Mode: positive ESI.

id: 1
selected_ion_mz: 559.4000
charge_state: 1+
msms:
  - [69.0703, 2529, "C5H9+"]
  - [81.0702, 1324, "C6H9+"]
  - [95.0856, 2553, "C7H11+"]
  - [109.1013, 1263, "C8H13+"]
  - [167.1075, 1287, "C10H15O2+"]
  - [233.1154, 9999]
  - [235.1297, 1399]
  - [347.2555, 1326]
  - [349.2724, 3363, "C22H37O3+"]
  - [559.4045, 7896, "precursor"]
Call: Ion formula probably C34H55O6+. Observed at 5.2 min.

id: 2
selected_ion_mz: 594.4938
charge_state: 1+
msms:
  - [55.0548, 1229, "C4H7+"]
  - [57.0705, 329]
  - [59.0609, 1062]
  - [73.0652, 9999, "C4H9O+"]
  - [81.0700, 396]
  - [95.0858, 421, "C7H11+"]
  - [109.1009, 328]
  - [145.1226, 1285, "C8H17O2+"]
  - [310.3103, 422, "C20H40NO+"]
  - [359.2167, 785]
Call: Ion formula probably C32H68NO8+. This ion alone may not settle the call. Observed at 5.2 min.

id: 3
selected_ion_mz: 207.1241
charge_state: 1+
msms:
  - [83.0606, 1777, "C4H7N2+"]
  - [115.9642, 1174]
  - [124.0870, 2309, "C6H10N3+ (loss of C4H5NO)"]
  - [148.0870, 2551, "C8H10N3+ (loss of C2H5NO)"]
  - [149.0710, 809, "C8H9N2O+ (loss of C2H6N2)"]
  - [165.1137, 9999, "C8H13N4+ (loss of C2H2O)"]
  - [166.0977, 2663, "C8H12N3O+ (loss of C2H3N)"]
  - [166.1170, 862]
  - [190.0974, 633, "C10H12N3O+ (loss of NH3)"]
  - [207.1244, 3310, "precursor"]
Call: Likely formula C10H14N4O ([M+H]+, ion C10H15N4O+). Observed at 5.2 min.

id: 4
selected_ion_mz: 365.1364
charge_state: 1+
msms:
  - [57.0705, 731, "C4H9+"]
  - [73.0287, 1000, "C3H5O2+"]
  - [80.9480, 231]
  - [87.0444, 252, "C4H7O2+"]
  - [89.0599, 1192]
  - [90.9767, 693]
  - [151.0966, 665, "C6H15O4+"]
  - [184.8894, 1191]
  - [243.0988, 249, "C13H16NaO3+"]
  - [365.1360, 9999, "precursor"]
Call: Tentatively Di(propylene glycol) dibenzoate, CC(COCC(C)OC(=O)c1ccccc1)OC(=O)c1ccccc1 or a related isomer (C20H22O5, [M+Na]+). This ion alone may not settle the call. Observed at 5.3 min.

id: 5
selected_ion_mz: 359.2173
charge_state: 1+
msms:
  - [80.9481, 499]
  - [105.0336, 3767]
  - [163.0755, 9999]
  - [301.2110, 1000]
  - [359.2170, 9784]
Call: Tentative formulas, best first: C17H31N2O6+ 0.31. Observed at 5.3 min.

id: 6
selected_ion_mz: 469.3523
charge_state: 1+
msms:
  - [57.0704, 4816, "C4H9+"]
  - [69.0703, 3838, "C5H9+"]
  - [71.0859, 3547, "C5H11+"]
  - [81.0701, 4333, "C6H9+"]
  - [83.0857, 9999, "C6H11+"]
  - [95.0856, 5395, "C7H11+"]
  - [109.1014, 3816, "C8H13+"]
  - [111.0806, 4858, "C7H11O+"]
  - [175.0967, 4968, "C8H15O4+"]
  - [469.3553, 6210, "precursor"]
Call: Ion formula probably C27H49O6+. Observed at 5.3 min.

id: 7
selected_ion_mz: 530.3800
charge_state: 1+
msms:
  - [81.0700, 3552, "C6H9+"]
  - [95.0856, 4890, "C7H11+"]
  - [109.1011, 3342, "C8H13+"]
  - [185.1327, 4170, "C14H17+"]
  - [189.1640, 2976, "C14H21+"]
  - [191.1793, 9999, "C14H23+"]
  - [203.1435, 3901, "C14H19O+"]
  - [219.0610, 4040]
  - [263.1630, 2815, "C16H23O3+"]
  - [453.3358, 4572, "C30H45O3+ (loss of C2H7NO2)"]
Call: Ion formula probably C32H52NO5+. This scan alone may not settle the call. Observed at 5.3 min.

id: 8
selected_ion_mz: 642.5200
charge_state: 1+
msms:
  - [57.0704, 2722, "C4H9+"]
  - [59.0497, 2298, "C3H7O+"]
  - [59.0609, 2156]
  - [71.0859, 3215, "C5H11+"]
  - [73.0288, 2291, "C3H5O2+"]
  - [81.0700, 1698, "C6H9+"]
  - [85.1014, 1927, "C6H13+"]
  - [89.0599, 9999, "C4H9O2+"]
  - [95.0856, 1462, "C7H11+"]
  - [133.0863, 4650, "C6H13O3+"]
Call: Likely formula C33H68O10 ([M+NH4]+, ion C33H72NO10+). This scan alone may not settle the call. Observed at 5.3 min.
Candidates for C33H68O10 [M+NH4]+, with the chance of each: CCCCCCCCCCCCCCCOCCOCCOCCOCCOCCOCCOCCOCCOCCO, p=29%; something else, p=71%

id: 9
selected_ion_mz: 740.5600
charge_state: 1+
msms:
  - [59.0609, 430]
  - [69.0703, 253]
  - [81.0700, 523, "C6H9+"]
  - [83.0858, 240]
  - [89.0598, 2300]
  - [95.0857, 471, "C7H11+"]
  - [133.0862, 1433]
  - [177.1120, 540]
  - [309.2783, 9999]
  - [310.2815, 2181]
Call: Probably PC O-32:1, C40H80NO7P, as [M+Na]+. This scan alone may not settle the call. Observed at 5.3 min.

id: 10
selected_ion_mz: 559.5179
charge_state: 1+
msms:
  - [59.0609, 964, "C2H7N2+"]
  - [71.0858, 516, "C5H11+"]
  - [81.0701, 655, "C6H9+"]
  - [89.0597, 984]
  - [95.0857, 533, "C7H11+"]
  - [97.1013, 441, "C7H13+"]
  - [107.0853, 498, "C8H11+"]
  - [109.1012, 579, "C8H13+"]
  - [519.3087, 1701]
  - [559.5172, 9999, "precursor"]
Call: Likely formula C34H68N2O2 ([M+Na]+, ion C34H68N2NaO2+). This ion alone may not settle the call. Observed at 5.3 min.

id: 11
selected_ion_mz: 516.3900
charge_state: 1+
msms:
  - [57.0705, 5117, "C4H9+"]
  - [81.0701, 6450, "C6H9+"]
  - [95.0856, 6835, "C7H11+"]
  - [109.1014, 4328, "C8H13+"]
  - [123.0807, 9999, "C8H11O+"]
  - [207.1022, 6547, "C12H15O3+"]
  - [225.1120, 5375, "C12H17O4+"]
  - [243.1225, 5556, "C12H19O5+"]
  - [313.2732, 9340, "C19H37O3+"]
  - [481.3518, 8666, "C28H49O6+ (loss of H2O + NH3)"]
Call: Ion formula probably C28H54NO7+. Observed at 5.3 min.

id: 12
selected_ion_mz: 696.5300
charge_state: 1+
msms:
  - [59.0609, 304]
  - [69.0704, 376]
  - [81.0701, 364]
  - [89.0599, 1858, "C4H9O2+"]
  - [95.0855, 452, "C7H11+"]
  - [101.0712, 338]
  - [133.0859, 970, "C6H13O3+"]
  - [177.1116, 254]
  - [309.2782, 9999, "C20H37O2+"]
  - [310.2814, 1811]
Call: Tentatively CCCCCCCCC=CCCCCCCCC(=O)OCCOCCOCCOCCOCCOCCOCCOCCOCCO or a related isomer (C36H70O11, [M+NH4]+). Observed at 5.3 min.
Candidates for C36H70O11 [M+NH4]+, with the chance of each: CCCCCCCCC=CCCCCCCCC(=O)OCCOCCOCCOCCOCCOCCOCCOCCOCCO, p=65%; something else, p=35%

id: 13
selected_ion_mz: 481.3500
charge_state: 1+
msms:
  - [57.0705, 3991, "C4H9+"]
  - [69.0702, 2197, "C5H9+"]
  - [71.0859, 3567, "C5H11+"]
  - [73.0287, 2912, "C3H5O2+"]
  - [81.0700, 3208, "C6H9+"]
  - [89.0598, 7641]
  - [95.0856, 3259, "C7H11+"]
  - [133.0857, 4128]
  - [439.3185, 3498]
  - [481.3539, 9999, "precursor"]
Call: Ion formula probably C28H49O6+. Possibly formed in the source. Observed at 5.3 min.

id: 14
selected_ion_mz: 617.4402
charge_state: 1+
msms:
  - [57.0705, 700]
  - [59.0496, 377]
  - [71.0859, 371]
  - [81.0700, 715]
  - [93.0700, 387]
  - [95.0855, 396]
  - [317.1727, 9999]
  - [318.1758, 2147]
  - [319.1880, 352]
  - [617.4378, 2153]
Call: Fragments with one fitting formula: 81.0700 C6H9+, 57.0705 C4H9+. Observed at 5.3 min.

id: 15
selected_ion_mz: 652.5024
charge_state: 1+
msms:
  - [57.0704, 222]
  - [59.0609, 258]
  - [69.0703, 314]
  - [81.0702, 291]
  - [83.0857, 236]
  - [89.0599, 1516]
  - [95.0856, 242]
  - [133.0861, 824]
  - [309.2784, 9999, "C20H37O2+"]
  - [310.2817, 1783]
Call: Tentatively CCCCCCCCC=CCCCCCCCC(=O)OCCOCCOCCOCCOCCOCCOCCOCCO or a related isomer (C34H66O10, [M+NH4]+). Likely class: Fatty Acyls. Observed at 5.3 min.
Candidates for C34H66O10 [M+NH4]+, with the chance of each: CCCCCCCCC=CCCCCCCCC(=O)OCCOCCOCCOCCOCCOCCOCCOCCO, p=59%; something else, p=41%

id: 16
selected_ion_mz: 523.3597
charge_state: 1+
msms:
  - [57.0704, 542, "C4H9+"]
  - [71.0859, 419, "C5H11+"]
  - [89.0599, 662]
  - [95.0858, 383, "C7H11+"]
  - [209.0791, 424, "C9H14NaO4+"]
  - [211.0943, 3108, "C9H16NaO4+"]
  - [212.0976, 350]
  - [267.1207, 510, "C12H20NaO5+"]
  - [313.2731, 954, "C19H37O3+"]
  - [523.3598, 9999, "precursor"]
Call: Ion formula probably C28H52NaO7+. Observed at 5.3 min.

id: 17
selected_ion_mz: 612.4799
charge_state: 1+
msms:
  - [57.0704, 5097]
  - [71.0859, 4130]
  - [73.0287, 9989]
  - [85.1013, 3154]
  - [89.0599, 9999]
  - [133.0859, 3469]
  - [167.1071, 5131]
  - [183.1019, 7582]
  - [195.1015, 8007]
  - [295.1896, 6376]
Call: Tentative formulas, best first: C35H66NO7+ 0.10. Fragments with one fitting formula: 89.0599 C4H9O2+, 85.1013 C6H13+, 73.0287 C3H5O2+, 71.0859 C5H11+, 57.0704 C4H9+. Observed at 5.3 min.

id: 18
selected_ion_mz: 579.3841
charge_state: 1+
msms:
  - [59.0497, 2607, "C3H7O+"]
  - [71.0860, 881, "C5H11+"]
  - [85.1015, 871, "C6H13+"]
  - [87.0443, 1996, "C4H7O2+"]
  - [89.0598, 2448]
  - [95.0856, 955, "C7H11+"]
  - [99.0440, 859, "C5H7O2+"]
  - [145.1017, 849, "C11H13+"]
  - [151.0760, 865, "C9H11O2+"]
  - [579.3853, 9999, "precursor"]
Call: Ion formula probably C31H56NaO8+. This scan alone may not settle the call. Observed at 5.3 min.

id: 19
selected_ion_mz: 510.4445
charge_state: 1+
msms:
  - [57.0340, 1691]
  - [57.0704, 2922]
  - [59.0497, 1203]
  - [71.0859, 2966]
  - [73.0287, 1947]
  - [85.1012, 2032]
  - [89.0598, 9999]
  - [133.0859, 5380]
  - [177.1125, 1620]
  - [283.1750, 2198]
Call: Fragments with one fitting formula: 89.0598 C4H9O2+, 85.1012 C6H13+, 73.0287 C3H5O2+, 71.0859 C5H11+, 59.0497 C3H7O+, 57.0704 C4H9+, 57.0340 C3H5O+. Observed at 5.3 min.

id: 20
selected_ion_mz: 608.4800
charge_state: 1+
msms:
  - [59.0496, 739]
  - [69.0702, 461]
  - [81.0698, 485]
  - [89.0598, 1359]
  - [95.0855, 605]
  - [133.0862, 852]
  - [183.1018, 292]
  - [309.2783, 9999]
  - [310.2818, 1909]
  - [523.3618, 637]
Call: Fragments with one fitting formula: 95.0855 C7H11+, 89.0598 C4H9O2+, 59.0496 C3H7O+. Observed at 5.3 min.

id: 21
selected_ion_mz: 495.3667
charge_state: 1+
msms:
  - [57.0704, 1311, "C4H9+"]
  - [71.0858, 1479, "C5H11+"]
  - [73.0286, 867, "C3H5O2+"]
  - [81.0700, 1249, "C6H9+"]
  - [83.0857, 879, "C6H11+"]
  - [89.0599, 2005]
  - [95.0856, 1256, "C7H11+"]
  - [133.0855, 1077]
  - [195.1376, 1157, "C12H19O2+"]
  - [495.3656, 9999, "precursor"]
Call: Ion formula probably C27H52NaO6+. Observed at 5.3 min.

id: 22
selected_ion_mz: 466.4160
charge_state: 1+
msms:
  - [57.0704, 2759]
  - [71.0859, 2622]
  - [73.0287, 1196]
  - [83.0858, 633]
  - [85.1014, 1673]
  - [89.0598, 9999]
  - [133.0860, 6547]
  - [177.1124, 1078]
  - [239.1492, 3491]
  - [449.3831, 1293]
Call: Fragments with one fitting formula: 89.0598 C4H9O2+, 85.1014 C6H13+, 83.0858 C6H11+, 73.0287 C3H5O2+, 71.0859 C5H11+, 57.0704 C4H9+. Observed at 5.3 min.

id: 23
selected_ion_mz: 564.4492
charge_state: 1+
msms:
  - [89.0600, 814]
  - [95.0856, 400, "C7H11+"]
  - [133.0860, 628]
  - [235.1316, 374]
  - [281.2946, 435]
  - [282.2789, 1517, "C18H36NO+"]
  - [299.3050, 350]
  - [309.2781, 9999, "C20H37O2+"]
  - [310.2814, 2219]
  - [310.3114, 984, "C20H40NO+"]
Call: Tentatively CCCCCCCCC=CCCCCCCCC(=O)OCCOCCOCCOCCOCCOCCO or a related isomer (C30H58O8, [M+NH4]+). Likely class: Fatty Acyls. Observed at 5.3 min.
Candidates for C30H58O8 [M+NH4]+, with the chance of each: CCCCCCCCC=CCCCCCCCC(=O)OCCOCCOCCOCCOCCOCCO, p=67%; something else, p=33%

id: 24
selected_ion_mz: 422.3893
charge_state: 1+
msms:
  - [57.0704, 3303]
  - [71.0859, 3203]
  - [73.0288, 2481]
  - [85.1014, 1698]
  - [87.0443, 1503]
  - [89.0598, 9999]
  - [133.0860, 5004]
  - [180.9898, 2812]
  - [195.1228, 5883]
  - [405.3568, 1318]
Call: Fragments with one fitting formula: 89.0598 C4H9O2+, 87.0443 C4H7O2+, 85.1014 C6H13+, 73.0288 C3H5O2+, 71.0859 C5H11+, 57.0704 C4H9+. Observed at 5.4 min.

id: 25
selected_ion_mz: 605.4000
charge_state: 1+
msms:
  - [59.0496, 2905, "C3H7O+"]
  - [81.0702, 1942, "C6H9+"]
  - [85.1015, 890, "C6H13+"]
  - [87.0441, 2575, "C4H7O2+"]
  - [89.0598, 2334]
  - [95.0856, 934, "C7H11+"]
  - [97.1013, 812, "C7H13+"]
  - [249.1097, 805, "C12H18NaO4+"]
  - [305.1725, 1688, "C16H26NaO4+"]
  - [605.4008, 9999, "precursor"]
Call: Ion formula probably C33H58NaO8+. This scan alone may not settle the call. Observed at 5.4 min.

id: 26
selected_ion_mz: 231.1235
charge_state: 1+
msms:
  - [83.0606, 1612, "C4H7N2+"]
  - [107.0603, 1248, "C6H7N2+"]
  - [148.0869, 2381, "C8H10N3+ (loss of C4H5NO)"]
  - [149.0713, 1988, "C8H9N2O+ (loss of C4H6N2)"]
  - [150.0661, 3471, "C7H8N3O+ (loss of C5H7N)"]
  - [162.9980, 1153]
  - [184.8891, 1472]
  - [189.1138, 1615, "C10H13N4+ (loss of C2H2O)"]
  - [190.0968, 1766, "C10H12N3O+ (loss of C2H3N)"]
  - [231.1235, 9999, "precursor"]
Call: Ion formula probably C12H15N4O+. Observed at 5.4 min.

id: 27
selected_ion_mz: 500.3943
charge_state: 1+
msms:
  - [81.0701, 8495, "C6H9+"]
  - [83.0493, 2457, "C5H7O+"]
  - [101.0599, 3427, "C5H9O2+"]
  - [129.0548, 1848, "C6H9O3+"]
  - [149.0965, 2573, "C10H13O+"]
  - [163.1120, 2291, "C11H15O+"]
  - [167.1073, 3591, "C10H15O2+"]
  - [191.1066, 5239, "C12H15O2+"]
  - [209.1174, 9999, "C12H17O3+"]
  - [465.3555, 2339, "C28H49O5+ (loss of H2O + NH3)"]
Call: Likely formula C28H50O6 ([M+NH4]+, ion C28H54NO6+). This scan alone may not settle the call. Observed at 5.4 min.

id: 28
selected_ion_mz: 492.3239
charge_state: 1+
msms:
  - [57.0704, 1225, "C4H9+"]
  - [251.0467, 4279, "C12H12O4P+"]
  - [252.0500, 572]
  - [307.1089, 6157, "C16H20O4P+"]
  - [308.1121, 1048]
  - [363.1722, 9999, "C20H28O4P+"]
  - [364.1756, 2190]
  - [419.2348, 4135, "C24H36O4P+ (loss of C4H11N)"]
  - [420.2381, 1094]
  - [475.2974, 1369, "C28H44O4P+ (loss of NH3)"]
Call: Tentatively bis(2,4-ditert-butylphenyl) hydrogen phosphate, CC(C)(C)c1ccc(OP(=O)(O)Oc2ccc(C(C)(C)C)cc2C(C)(C)C)c(C(C)(C)C)c1 (C28H43O4P, [M+NH4]+). Observed at 5.4 min.
Candidates for C28H43O4P [M+NH4]+, with the chance of each: bis(2,4-ditert-butylphenyl) hydrogen phosphate, CC(C)(C)c1ccc(OP(=O)(O)Oc2ccc(C(C)(C)C)cc2C(C)(C)C)c(C(C)(C)C)c1, p=64%; bis(2,6-ditert-butylphenyl) hydrogen phosphate, CC(C)(C)c1cccc(C(C)(C)C)c1OP(=O)(O)Oc1c(C(C)(C)C)cccc1C(C)(C)C, p=4%; bis(3,5-ditert-butylphenyl) hydrogen phosphate, CC(C)(C)c1cc(OP(=O)(O)Oc2cc(C(C)(C)C)cc(C(C)(C)C)c2)cc(C(C)(C)C)c1, p=3%; something else, p=29%

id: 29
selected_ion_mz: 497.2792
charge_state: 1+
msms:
  - [57.0340, 992, "C3H5O+"]
  - [57.0704, 986, "C4H9+"]
  - [59.0496, 972, "C3H7O+"]
  - [81.0701, 941, "C6H9+"]
  - [87.0442, 1393]
  - [95.0856, 733, "C7H11+"]
  - [205.0859, 778]
  - [441.2174, 2053, "C24H35NaO4P+ (loss of C4H8)"]
  - [442.2209, 607]
  - [497.2794, 9999, "precursor"]
Call: Likely formula C28H43O4P ([M+Na]+, ion C28H43NaO4P+). Likely class: Organic phosphoric acids and derivatives. This ion alone may not settle the call. Observed at 5.4 min.

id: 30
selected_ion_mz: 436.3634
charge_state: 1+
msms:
  - [57.0704, 2883, "C4H9+"]
  - [71.0858, 3508, "C5H11+"]
  - [73.0287, 8207, "C3H5O2+"]
  - [85.1013, 1531, "C6H13+"]
  - [89.0599, 9999]
  - [95.0856, 1067, "C7H11+"]
  - [133.0859, 4367]
  - [195.1228, 7543, "C8H19O5+"]
  - [196.1264, 1094]
  - [391.3423, 1678, "C22H47O5+ (loss of CH3NO)"]
Call: Likely formula C23H46O6 ([M+NH4]+, ion C23H50NO6+). Observed at 5.4 min.
Candidates for C23H46O6 [M+NH4]+, with the chance of each: CCCCCCCCCCCCCCOCCOCCOCCOCCOC=O (in silico), p=21%; something else, p=79%

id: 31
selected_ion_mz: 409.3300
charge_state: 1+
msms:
  - [57.0704, 2107, "C4H9+"]
  - [71.0858, 936, "C5H11+"]
  - [85.1013, 752, "C6H13+"]
  - [89.0597, 965]
  - [93.0698, 2049, "C7H9+"]
  - [95.0492, 5932, "C6H7O+"]
  - [95.0857, 850, "C7H11+"]
  - [111.0805, 9999, "C7H11O+"]
  - [135.0805, 4843, "C9H11O+"]
  - [153.0911, 6049, "C9H13O2+"]
Call: Likely formula C25H44O4 ([M+H]+, ion C25H45O4+). Observed at 5.4 min.

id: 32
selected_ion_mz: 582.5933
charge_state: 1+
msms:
  - [89.0597, 248]
  - [95.0856, 253]
  - [151.0754, 255]
  - [281.2948, 3562, "C18H37N2+"]
  - [282.2783, 9999, "C18H36NO+"]
  - [283.2821, 1507]
  - [299.3052, 2807, "C18H39N2O+"]
  - [300.3075, 374]
  - [537.5358, 1734, "C34H69N2O2+ (loss of C2H7N)"]
  - [538.5396, 851]
Call: Ion formula probably C36H76N3O2+. Observed at 5.4 min.
Candidates for C36H72N2O2 [M+NH4]+, with the chance of each: N-[2-(hexadecanoylamino)ethyl]octadecanamide, CCCCCCCCCCCCCCCCCC(=O)NCCNC(=O)CCCCCCCCCCCCCCC, p=16%; something else, p=84%

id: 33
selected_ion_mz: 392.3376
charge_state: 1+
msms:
  - [57.0704, 3584, "C4H9+"]
  - [71.0859, 2649, "C5H11+"]
  - [73.0287, 9999, "C3H5O2+"]
  - [85.1012, 1388, "C6H13+"]
  - [89.0599, 3091]
  - [133.0861, 1101]
  - [149.0235, 6806]
  - [150.0271, 941]
  - [151.0967, 3884, "C6H15O4+"]
  - [179.0914, 1446, "C7H15O5+"]
Call: Likely formula C21H42O5 ([M+NH4]+, ion C21H46NO5+). Observed at 5.4 min.
Candidates for C21H42O5 [M+NH4]+, with the chance of each: CCCCCCCCCCCCCCOCCOCCOCCOC=O (in silico), p=19%; something else, p=81%

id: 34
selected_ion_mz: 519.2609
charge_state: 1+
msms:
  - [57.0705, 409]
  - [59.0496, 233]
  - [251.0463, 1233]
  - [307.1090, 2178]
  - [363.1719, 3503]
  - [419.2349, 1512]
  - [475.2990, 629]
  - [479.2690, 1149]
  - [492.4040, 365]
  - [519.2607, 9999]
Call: Fragments with one fitting formula: 59.0496 C3H7O+, 57.0705 C4H9+. Observed at 5.4 min.

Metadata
Instrument: Q Exactive
Sample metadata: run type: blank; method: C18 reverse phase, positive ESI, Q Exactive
